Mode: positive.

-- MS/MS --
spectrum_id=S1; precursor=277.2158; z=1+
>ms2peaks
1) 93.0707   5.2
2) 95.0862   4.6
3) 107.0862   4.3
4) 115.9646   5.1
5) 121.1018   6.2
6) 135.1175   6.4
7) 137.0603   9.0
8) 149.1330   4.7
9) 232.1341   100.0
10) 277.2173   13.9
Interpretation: The ion is C18H29O2+. Much of the strong signal is not assigned to this ion. tR 12.7 min.

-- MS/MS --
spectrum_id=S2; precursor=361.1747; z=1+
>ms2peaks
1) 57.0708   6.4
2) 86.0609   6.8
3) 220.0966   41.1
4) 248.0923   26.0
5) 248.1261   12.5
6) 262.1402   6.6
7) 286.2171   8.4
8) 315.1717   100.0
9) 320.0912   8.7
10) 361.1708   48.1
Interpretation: Losses from the precursor: CH2O2 to 315.1717. Low-mass fragments fit 86.0609 C4H8NO+. No formula scored well. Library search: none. tR 12.3 min.

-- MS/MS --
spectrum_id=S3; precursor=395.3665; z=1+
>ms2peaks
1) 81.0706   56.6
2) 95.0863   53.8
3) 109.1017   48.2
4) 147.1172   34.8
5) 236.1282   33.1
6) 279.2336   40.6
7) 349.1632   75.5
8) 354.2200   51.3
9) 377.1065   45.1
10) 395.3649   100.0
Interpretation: Low-mass fragments fit 147.1172 C11H15+, 109.1017 C8H13+, 95.0863 C7H11+, 81.0706 C6H9+. No formula scored well. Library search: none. tR 12.2 min.

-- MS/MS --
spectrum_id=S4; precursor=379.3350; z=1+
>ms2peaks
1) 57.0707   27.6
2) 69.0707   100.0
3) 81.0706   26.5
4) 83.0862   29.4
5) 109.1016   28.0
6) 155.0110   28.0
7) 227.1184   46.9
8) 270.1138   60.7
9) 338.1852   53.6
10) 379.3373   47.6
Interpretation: Low-mass fragments fit 109.1016 C8H13+, 83.0862 C6H11+, 81.0706 C6H9+, 69.0707 C5H9+, 57.0707 C4H9+. No formula scored well. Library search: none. tR 12.5 min.

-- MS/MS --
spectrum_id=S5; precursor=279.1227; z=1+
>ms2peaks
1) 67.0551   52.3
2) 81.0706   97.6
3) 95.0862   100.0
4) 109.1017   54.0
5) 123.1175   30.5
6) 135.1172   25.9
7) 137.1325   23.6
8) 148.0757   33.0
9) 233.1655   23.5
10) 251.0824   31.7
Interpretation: Tentative formulas, best first: C15H19O5+, score 0.67. The first would be C15H18O5 as [M+H]+. If C15H19O5+: fragment formulas: 135.1172 C10H15+, 123.1175 C9H15+, 109.1017 C8H13+, 95.0862 C7H11+, 81.0706 C6H9+, 67.0551 C5H7+. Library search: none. tR 12.3 min.

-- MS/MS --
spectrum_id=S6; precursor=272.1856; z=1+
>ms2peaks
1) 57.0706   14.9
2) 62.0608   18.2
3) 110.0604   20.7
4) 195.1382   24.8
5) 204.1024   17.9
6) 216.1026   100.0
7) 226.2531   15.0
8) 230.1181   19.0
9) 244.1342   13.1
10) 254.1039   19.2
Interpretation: Tentative composition C14H26NO4+. The call may need more than this one scan. tR 12.6 min.

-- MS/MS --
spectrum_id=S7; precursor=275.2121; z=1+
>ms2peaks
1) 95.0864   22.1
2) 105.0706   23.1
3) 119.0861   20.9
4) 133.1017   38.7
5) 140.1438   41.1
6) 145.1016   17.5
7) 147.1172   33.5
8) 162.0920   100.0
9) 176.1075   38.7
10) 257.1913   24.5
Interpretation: Low-mass fragments fit 147.1172 C11H15+, 145.1016 C11H13+, 140.1438 C9H18N+, 133.1017 C10H13+, 119.0861 C9H11+, 105.0706 C8H9+, 95.0864 C7H11+. Tentative formulas, best first: C17H27N2O+, score 0.44. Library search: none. tR 12.5 min.

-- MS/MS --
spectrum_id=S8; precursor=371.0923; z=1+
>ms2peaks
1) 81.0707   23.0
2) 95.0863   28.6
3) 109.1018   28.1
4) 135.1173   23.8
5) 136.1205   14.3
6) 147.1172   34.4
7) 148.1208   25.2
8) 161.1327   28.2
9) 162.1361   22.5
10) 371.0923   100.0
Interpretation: Low-mass fragments fit 161.1327 C12H17+, 147.1172 C11H15+, 135.1173 C10H15+, 109.1018 C8H13+, 95.0863 C7H11+, 81.0707 C6H9+. Tentative formulas, best first: C17H21Cl2N2O3+, score 0.28. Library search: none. tR 12.5 min.

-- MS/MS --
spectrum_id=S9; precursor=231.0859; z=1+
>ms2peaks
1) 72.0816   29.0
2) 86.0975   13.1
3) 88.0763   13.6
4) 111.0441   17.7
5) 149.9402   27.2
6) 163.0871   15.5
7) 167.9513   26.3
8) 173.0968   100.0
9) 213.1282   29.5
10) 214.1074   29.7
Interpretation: Low-mass fragments fit 88.0763 C4H10NO+, 72.0816 C4H10N+. No formula scored well. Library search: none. tR 12.3 min.

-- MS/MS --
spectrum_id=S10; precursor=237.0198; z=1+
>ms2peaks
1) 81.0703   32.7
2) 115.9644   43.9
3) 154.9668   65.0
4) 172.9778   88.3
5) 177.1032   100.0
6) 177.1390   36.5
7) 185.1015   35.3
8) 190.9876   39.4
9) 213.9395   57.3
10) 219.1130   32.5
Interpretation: No formula scored well. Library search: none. tR 12.3 min.

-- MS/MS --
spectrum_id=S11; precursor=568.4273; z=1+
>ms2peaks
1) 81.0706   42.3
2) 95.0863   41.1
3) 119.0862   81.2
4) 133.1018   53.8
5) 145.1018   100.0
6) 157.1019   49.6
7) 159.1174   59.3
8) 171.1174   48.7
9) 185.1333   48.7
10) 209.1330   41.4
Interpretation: Low-mass fragments fit 171.1174 C13H15+, 159.1174 C12H15+, 157.1019 C12H13+, 145.1018 C11H13+, 133.1018 C10H13+, 119.0862 C9H11+, 95.0863 C7H11+, 81.0706 C6H9+. Tentative formulas, best first: C36H59NO2P+, score 0.15. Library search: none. tR 12.7 min.

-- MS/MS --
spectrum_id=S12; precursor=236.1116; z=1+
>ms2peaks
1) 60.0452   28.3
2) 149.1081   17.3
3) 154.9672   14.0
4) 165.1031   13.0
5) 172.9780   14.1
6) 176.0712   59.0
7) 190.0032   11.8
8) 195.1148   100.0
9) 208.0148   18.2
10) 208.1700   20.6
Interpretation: Low-mass fragments fit 60.0452 C2H6NO+. No formula scored well. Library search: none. tR 12.2 min.

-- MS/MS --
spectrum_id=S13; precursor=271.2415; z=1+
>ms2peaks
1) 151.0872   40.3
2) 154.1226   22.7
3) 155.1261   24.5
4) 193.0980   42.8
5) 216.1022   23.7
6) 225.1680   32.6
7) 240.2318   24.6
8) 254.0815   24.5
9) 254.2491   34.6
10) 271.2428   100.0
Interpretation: No formula scored well. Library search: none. tR 12.3 min.

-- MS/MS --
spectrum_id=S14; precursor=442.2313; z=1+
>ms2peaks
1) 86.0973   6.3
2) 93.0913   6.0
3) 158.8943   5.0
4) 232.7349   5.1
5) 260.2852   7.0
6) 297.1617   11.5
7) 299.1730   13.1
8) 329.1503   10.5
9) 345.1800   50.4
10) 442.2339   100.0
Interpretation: Low-mass fragments fit 86.0973 C5H12N+. Tentative formulas, best first: C22H33N3NaO5+, score 0.09. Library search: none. tR 12.5 min.

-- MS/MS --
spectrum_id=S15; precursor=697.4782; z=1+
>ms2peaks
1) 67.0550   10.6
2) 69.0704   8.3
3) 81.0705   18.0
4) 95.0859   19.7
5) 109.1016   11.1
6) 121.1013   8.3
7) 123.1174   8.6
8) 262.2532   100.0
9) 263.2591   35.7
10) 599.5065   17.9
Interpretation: Low-mass fragments fit 123.1174 C9H15+, 121.1013 C9H13+, 109.1016 C8H13+, 95.0859 C7H11+, 81.0705 C6H9+, 69.0704 C5H9+, 67.0550 C5H7+. No formula scored well. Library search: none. tR 12.7 min.

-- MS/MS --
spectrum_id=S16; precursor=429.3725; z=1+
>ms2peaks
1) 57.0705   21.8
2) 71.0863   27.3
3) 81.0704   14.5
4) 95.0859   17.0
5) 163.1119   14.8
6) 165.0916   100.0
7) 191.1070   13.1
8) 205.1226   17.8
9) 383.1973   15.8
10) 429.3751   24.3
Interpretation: Tentative composition C29H49O2+. (p = 0.84). tR 12.6 min.
Possible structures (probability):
0.20 Cc1c(C)c2c(c(C)c1O)C=CC(C)(CCCC(C)CCCC(C)CCCC(C)C)O2 as [M+H]+
0.06 Tocopherylquinone, CC1=C(C)C(=O)C(CCC(C)(O)CCCC(C)CCCC(C)CCCC(C)C)=C(C)C1=O as [M+H-H2O]+
0.05 Cc1c(C)c2c(c(C)c1O)CCC(C)(CCCC(C)CCCC(C)CCCC(C)(C)O)O2 as [M+H-H2O]+
0.69 not listed
Peak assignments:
m/z 57.0705 C4H9+
m/z 71.0863 C5H11+
m/z 81.0704 C6H9+
m/z 95.0859 C7H11+
m/z 163.1119 C11H15O+
m/z 165.0916 C10H13O2+
m/z 191.1070 C12H15O2+
m/z 205.1226 C13H17O2+
m/z 429.3751 C29H49O2+ (precursor)

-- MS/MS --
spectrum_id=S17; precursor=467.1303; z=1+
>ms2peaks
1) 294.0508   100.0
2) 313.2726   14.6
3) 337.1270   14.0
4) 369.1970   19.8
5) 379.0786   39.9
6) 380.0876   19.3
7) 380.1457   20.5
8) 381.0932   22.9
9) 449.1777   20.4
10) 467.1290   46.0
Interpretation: No formula scored well. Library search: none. tR 12.2 min.

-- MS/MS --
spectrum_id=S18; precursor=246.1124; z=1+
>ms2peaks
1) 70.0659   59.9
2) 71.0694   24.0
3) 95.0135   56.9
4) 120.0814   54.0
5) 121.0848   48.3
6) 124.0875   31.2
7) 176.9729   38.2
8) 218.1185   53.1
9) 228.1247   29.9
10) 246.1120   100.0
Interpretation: Losses from the precursor: CO to 218.1185. Tentative formulas, best first: C14H16NO3+, score 0.92. The first would be C14H15NO3 as [M+H]+. If C14H16NO3+: fragments: 218.1185 C13H16NO2+, 120.0814 C8H10N+, 95.0135 C5H3O2+, 70.0659 C4H8N+. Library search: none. tR 12.3 min.

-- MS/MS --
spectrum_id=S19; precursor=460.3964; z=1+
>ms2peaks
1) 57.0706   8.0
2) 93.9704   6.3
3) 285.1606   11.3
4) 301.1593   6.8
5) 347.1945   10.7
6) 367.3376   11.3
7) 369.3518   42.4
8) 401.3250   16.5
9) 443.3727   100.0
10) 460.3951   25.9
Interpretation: Losses from the precursor: NH3 to 443.3727, C3H9N to 401.3250. Low-mass fragments fit 57.0706 C4H9+. No formula scored well. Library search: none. tR 12.4 min.

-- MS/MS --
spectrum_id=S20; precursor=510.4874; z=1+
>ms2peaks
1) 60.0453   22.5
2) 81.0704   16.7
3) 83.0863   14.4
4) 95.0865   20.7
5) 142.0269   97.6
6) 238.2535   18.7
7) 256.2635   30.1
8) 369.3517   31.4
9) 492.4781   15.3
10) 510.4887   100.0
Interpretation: The ion is C32H64NO3+. (p = 0.90). tR 12.5 min.
Peak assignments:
m/z 60.0453 C2H6NO+
m/z 81.0704 C6H9+
m/z 83.0863 C6H11+
m/z 95.0865 C7H11+
m/z 238.2535 C16H32N+
m/z 492.4781 C32H62NO2+ loss of H2O
m/z 510.4887 C32H64NO3+ (precursor)

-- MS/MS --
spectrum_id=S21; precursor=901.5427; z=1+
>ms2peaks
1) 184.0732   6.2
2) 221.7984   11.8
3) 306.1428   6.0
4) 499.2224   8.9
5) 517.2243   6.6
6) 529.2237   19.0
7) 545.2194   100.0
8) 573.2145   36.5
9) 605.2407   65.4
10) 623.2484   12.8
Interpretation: C55H73N4O7+; most likely C55H72N4O7 as [M+H]+. No structure assigned. (p = 0.85). tR 12.4 min.
Possible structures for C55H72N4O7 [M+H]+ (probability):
0.30 C=Cc1c(C)c2cc3nc(c4c5[nH]c(cc6nc(cc1[nH]2)C(C=O)=C6CC)c(C)c5C(=O)C4(O)C(=O)OC)C(CCC(=O)OCC=C(C)CCCC(C)CCCC(C)CCCC(C)C)C3C
0.03 C=Cc1c(C)c2cc3nc(c4c5[nH]c(cc6nc(cc1[nH]2)C(C=O)=C6CC)c(C)c5C(=O)C4C(=O)OC)C(CCC(=O)OCC=C(C)CCCC(C)CCCC(C)CCCC(C)C)C3(C)O (in silico)
0.67 not listed
Peak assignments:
m/z 184.0732 C7H10N3O3+
m/z 499.2224 C25H31N4O7+
m/z 529.2237 C32H33O7+
m/z 545.2194 C33H29N4O4+
m/z 573.2145 C34H29N4O5+
m/z 605.2407 C35H33N4O6+

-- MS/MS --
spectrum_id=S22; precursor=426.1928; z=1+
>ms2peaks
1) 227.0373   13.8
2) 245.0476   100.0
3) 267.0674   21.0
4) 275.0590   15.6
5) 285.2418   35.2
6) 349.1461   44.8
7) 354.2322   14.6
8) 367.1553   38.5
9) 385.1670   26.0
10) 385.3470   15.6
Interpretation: No formula scored well. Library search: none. tR 12.2 min.

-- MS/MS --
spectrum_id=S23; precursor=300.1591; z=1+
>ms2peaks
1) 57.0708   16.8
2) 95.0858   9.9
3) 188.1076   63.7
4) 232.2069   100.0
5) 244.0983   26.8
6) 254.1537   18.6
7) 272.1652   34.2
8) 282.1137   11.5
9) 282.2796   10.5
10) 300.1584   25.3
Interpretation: The ion is C18H22NO3+. (p = 0.99). tR 12.6 min.
Peak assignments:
m/z 57.0708 C4H9+
m/z 95.0858 C7H11+
m/z 188.1076 C12H14NO+
m/z 244.0983 C14H14NO3+ loss of C4H8
m/z 272.1652 C17H22NO2+ loss of CO
m/z 300.1584 C18H22NO3+ (precursor)

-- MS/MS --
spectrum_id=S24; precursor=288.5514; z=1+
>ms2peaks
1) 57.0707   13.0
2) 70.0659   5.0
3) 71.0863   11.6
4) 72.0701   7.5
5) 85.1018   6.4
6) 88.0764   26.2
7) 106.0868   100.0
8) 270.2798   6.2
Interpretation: Low-mass fragments fit 88.0764 C4H10NO+, 85.1018 C6H13+, 71.0863 C5H11+, 57.0707 C4H9+. No formula scored well. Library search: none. tR 12.3 min.

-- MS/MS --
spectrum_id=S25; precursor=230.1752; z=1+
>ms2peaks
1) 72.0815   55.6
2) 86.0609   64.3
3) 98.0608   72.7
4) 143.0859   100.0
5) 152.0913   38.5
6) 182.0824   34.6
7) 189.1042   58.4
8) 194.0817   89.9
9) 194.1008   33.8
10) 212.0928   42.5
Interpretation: C12H24NO3+; most likely C12H23NO3 as [M+H]+. No structure assigned. tR 12.4 min.

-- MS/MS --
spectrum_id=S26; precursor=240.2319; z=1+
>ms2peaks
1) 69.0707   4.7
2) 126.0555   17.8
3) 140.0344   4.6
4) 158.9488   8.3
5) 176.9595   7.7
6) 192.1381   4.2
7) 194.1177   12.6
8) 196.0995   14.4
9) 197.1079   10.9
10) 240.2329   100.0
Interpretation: Tentative composition C15H30NO+. The call may need more than this one scan. tR 12.2 min.

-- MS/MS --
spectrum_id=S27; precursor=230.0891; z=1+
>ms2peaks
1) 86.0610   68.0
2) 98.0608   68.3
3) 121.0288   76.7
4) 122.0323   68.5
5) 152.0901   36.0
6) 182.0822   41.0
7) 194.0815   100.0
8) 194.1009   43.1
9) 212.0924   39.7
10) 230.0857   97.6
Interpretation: Low-mass fragments fit 98.0608 C5H8NO+, 86.0610 C4H8NO+. No formula scored well. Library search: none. tR 12.2 min.

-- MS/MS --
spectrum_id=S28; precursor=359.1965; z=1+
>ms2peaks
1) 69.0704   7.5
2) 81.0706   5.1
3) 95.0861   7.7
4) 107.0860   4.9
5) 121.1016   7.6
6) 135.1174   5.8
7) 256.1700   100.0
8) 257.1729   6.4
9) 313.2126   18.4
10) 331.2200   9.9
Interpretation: Low-mass fragments fit 135.1174 C10H15+, 121.1016 C9H13+, 95.0861 C7H11+, 81.0706 C6H9+, 69.0704 C5H9+. Tentative formulas, best first: C20H27N2O4+, score 0.45. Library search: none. tR 12.5 min.

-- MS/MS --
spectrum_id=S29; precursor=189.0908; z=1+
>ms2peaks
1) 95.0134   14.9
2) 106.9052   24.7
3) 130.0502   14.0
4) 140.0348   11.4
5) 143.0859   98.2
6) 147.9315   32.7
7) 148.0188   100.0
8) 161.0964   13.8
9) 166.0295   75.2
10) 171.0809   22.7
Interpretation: C12H13O2+; most likely C12H12O2 as [M+H]+. No structure assigned. tR 12.3 min.

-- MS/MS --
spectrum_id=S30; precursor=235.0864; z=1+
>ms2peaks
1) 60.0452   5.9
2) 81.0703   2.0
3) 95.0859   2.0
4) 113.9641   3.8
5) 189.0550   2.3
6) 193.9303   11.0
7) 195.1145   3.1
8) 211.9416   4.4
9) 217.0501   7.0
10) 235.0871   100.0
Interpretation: Low-mass fragments fit 95.0859 C7H11+, 81.0703 C6H9+, 60.0452 C2H6NO+. No formula scored well. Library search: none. tR 12.4 min.

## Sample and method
Source given for the study: cereal vinegar sediment (food)
MS platform: Q Exactive HF-X
Material: cereal vinegar sediment
Method: positive mode, HSS T3, Q Exactive HF-X
Extract: 80% methanol
Data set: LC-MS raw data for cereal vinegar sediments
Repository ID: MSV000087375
